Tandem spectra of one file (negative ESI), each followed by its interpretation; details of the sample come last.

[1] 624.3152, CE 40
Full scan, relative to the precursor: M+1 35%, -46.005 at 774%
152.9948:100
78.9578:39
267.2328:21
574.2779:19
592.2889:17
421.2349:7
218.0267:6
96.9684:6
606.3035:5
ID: Best ion formula, uncertain: C28H51NO12P-. Estimated probability 0.78. Elutes at 568 s.
Peaks:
  606.3035: C28H49NO11P- (H2O lost)
  592.2889: C27H47NO11P- (CH4O lost)
  574.2779: C27H45NO10P- (CH6O2 lost)
  421.2349: C20H38O7P-
  267.2328: C17H31O2-
  152.9948: C3H6O5P-
  96.9684: H2O4P-
  78.9578: O3P-

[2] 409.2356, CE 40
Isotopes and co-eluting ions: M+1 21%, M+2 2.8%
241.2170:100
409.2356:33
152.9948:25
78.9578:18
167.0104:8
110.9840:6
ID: Likely formula C19H39O7P ([M-H]-, ion C19H38O7P-). Estimated probability 0.81. Elutes at 571 s.
Candidates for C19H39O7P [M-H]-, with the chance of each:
  CCCCCCCCCCCCCCC(=O)OCC(O)COP(=O)(O)OC (in silico) 12%
  CCC(C)CCCCCCCCCCC(=O)OCC(O)COP(=O)(O)OC (in silico) 5%
  other 83%
Peaks:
  409.2356: precursor
  241.2170: C15H29O2-
  167.0104: C4H8O5P-
  152.9948: C3H6O5P-
  110.9840: CH4O4P-
  78.9578: O3P-

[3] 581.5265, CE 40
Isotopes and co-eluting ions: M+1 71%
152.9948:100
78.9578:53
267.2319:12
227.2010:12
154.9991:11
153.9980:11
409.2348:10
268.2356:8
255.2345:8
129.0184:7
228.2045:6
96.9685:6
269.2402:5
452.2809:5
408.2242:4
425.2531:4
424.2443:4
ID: Best ion formula, uncertain: C35H69N2O4-. A better scan would help confirm this. Elutes at 568 s.

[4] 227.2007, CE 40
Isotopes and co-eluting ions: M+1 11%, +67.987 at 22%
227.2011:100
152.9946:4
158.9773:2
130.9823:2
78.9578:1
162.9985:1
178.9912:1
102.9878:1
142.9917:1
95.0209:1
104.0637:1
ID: The ion is C14H27O2-. May be an in-source fragment. Elutes at 572 s.

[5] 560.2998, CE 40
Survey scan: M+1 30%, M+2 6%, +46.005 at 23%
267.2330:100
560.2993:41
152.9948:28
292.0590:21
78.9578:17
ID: The ion is C27H47NO9P-. Elutes at 570 s.

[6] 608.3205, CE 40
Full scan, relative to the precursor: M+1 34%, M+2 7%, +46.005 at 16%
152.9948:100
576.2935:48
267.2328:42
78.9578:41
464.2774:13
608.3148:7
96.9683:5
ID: Best ion formula, uncertain: C28H51NO11P-. Estimated probability 0.74. Elutes at 571 s.
Peaks:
  608.3148: precursor
  576.2935: C27H47NO10P- (CH4O lost)
  464.2774: C22H43NO7P-
  267.2328: C17H31O2-
  152.9948: C3H6O5P-
  96.9683: H2O4P-
  78.9578: O3P-

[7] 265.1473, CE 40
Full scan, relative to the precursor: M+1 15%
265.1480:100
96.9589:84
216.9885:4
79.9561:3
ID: [M-H]- of C12H26O4S; probably Dodecyl sulfate, CCCCCCCCCCCCOS(=O)(=O)O or a near isomer. Class: Organic sulfuric acids and derivatives. Estimated probability 0.89. Elutes at 569 s.
Candidates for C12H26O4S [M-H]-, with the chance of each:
  Dodecyl sulfate, CCCCCCCCCCCCOS(=O)(=O)O 89%
  other 11%
Peaks:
  265.1480: precursor
  96.9589: HO4S-

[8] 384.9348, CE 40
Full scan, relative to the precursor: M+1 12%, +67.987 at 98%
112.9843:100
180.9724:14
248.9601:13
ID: Probably not a sample metabolite as such: salt cluster ion, C6O6F9Na2-. Estimated probability 0.96. Elutes at 568 s.

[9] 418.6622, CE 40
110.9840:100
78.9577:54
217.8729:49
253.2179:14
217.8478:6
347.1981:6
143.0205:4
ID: Reads as inorganic or metal-containing ion. Estimated probability 0.65. Elutes at 568 s.

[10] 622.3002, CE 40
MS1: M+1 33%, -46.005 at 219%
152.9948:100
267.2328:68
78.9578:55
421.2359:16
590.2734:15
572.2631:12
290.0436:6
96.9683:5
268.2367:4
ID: Best ion formula, uncertain: C28H49NO12P-. Estimated probability 0.71. Elutes at 571 s.
Peaks:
  590.2734: C27H45NO11P- (CH4O lost)
  267.2328: C17H31O2-
  152.9948: C3H6O5P-
  96.9683: H2O4P-
  78.9578: O3P-

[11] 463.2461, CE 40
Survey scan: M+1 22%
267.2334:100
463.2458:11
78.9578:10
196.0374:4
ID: Best ion formula, uncertain: C22H40O8P-. Elutes at 571 s.

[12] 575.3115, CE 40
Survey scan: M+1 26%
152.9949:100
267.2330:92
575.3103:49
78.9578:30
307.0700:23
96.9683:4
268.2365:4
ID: Best ion formula, uncertain: C27H48N2O9P-. Estimated probability 0.75. Elutes at 569 s.
Peaks:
  575.3103: precursor
  152.9949: C3H6O5P-
  96.9683: H2O4P-
  78.9578: O3P-

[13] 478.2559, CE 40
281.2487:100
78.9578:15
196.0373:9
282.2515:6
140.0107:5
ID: Best ion formula, uncertain: C22H41NO8P-. The spectrum may be mixed. Elutes at 574 s.

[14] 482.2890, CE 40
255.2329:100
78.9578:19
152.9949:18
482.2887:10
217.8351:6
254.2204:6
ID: Best ion formula, uncertain: C22H45NO8P-. Another ion of the same compound would help confirm this. Estimated probability 0.68. The spectrum may be mixed. Elutes at 569 s.
Peaks:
  482.2887: precursor
  255.2329: C16H31O2-
  152.9949: C3H6O5P-
  78.9578: O3P-

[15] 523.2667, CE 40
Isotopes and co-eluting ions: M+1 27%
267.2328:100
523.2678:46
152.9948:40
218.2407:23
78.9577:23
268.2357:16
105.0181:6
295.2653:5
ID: Best ion formula, uncertain: C24H44O10P-. Elutes at 568 s.
Peaks:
  523.2678: precursor
  267.2328: C17H31O2-
  152.9948: C3H6O5P-
  105.0181: C3H5O4-
  78.9577: O3P-

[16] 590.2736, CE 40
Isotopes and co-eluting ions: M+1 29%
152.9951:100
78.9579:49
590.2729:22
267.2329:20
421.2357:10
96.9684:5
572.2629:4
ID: Best ion formula, uncertain: C27H45NO11P-. Estimated probability 0.54. Elutes at 570 s.
Peaks:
  590.2729: precursor
  572.2629: C27H43NO10P- (H2O lost)
  267.2329: C17H31O2-
  152.9951: C3H6O5P-
  96.9684: H2O4P-
  78.9579: O3P-

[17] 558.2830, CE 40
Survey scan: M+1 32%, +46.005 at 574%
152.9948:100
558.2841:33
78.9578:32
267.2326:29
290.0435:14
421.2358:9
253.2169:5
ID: A weak lead: LPS 21:4, C27H46NO9P, [M-H]-. Estimated probability 0.77. Elutes at 570 s.
Peaks:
  558.2841: precursor
  267.2326: C17H31O2-
  253.2169: C16H29O2-
  152.9948: C3H6O5P-
  78.9578: O3P-

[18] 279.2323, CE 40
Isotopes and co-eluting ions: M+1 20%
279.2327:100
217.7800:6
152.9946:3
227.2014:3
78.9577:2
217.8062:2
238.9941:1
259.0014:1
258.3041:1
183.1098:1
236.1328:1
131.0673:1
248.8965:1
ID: Best ion formula, uncertain: C18H31O2-. May be an in-source fragment. Elutes at 571 s.

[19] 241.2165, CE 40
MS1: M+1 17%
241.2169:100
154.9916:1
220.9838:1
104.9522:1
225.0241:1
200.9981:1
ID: Best ion formula, uncertain: C15H29O2-. A better scan would help confirm this. Elutes at 566 s.

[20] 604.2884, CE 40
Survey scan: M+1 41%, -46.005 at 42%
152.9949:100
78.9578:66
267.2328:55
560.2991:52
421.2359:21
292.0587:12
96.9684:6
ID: Best ion formula, uncertain: C26H48NNaO11P-. Another ion of the same compound would help confirm this. Estimated probability 0.87. Elutes at 574 s.
Peaks:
  267.2328: C17H31O2-
  96.9684: H2O4P-
  78.9578: O3P-

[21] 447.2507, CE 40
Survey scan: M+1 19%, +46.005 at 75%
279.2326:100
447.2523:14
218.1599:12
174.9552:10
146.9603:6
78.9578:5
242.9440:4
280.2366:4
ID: Tentatively CCCCCC=CCC=CCCCCCCCC(=O)OCC(O)COP(=O)(O)OC or a related isomer (C22H41O7P, [M-H]-). Estimated probability 0.53. Elutes at 567 s.
Candidates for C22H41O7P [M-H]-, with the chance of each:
  CCCCCC=CCC=CCCCCCCCC(=O)OCC(O)COP(=O)(O)OC 53%
  CCCCCC=CCC=CCCCCCCCC(=O)OC(CO)COP(=O)(O)OC (in silico) 6%
  other 41%
Peaks:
  447.2523: precursor
  279.2326: C18H31O2-
  78.9578: O3P-

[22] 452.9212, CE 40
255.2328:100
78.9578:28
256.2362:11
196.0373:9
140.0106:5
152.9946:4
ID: Reads as inorganic or metal-containing ion. A better scan would help confirm this. Estimated probability 0.78. The spectrum may be mixed. Elutes at 568 s.

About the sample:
Organism or sample type: Edwardsiella tarda
Mass spectrometer: Agilent 6470A
Treatment: control (no arginine)
Medium: M9 minimal medium
Time: 5 h
Material: Bacterial cells
Strain: ATCC 15947
This injection: sample source: Wild-type
Dataset: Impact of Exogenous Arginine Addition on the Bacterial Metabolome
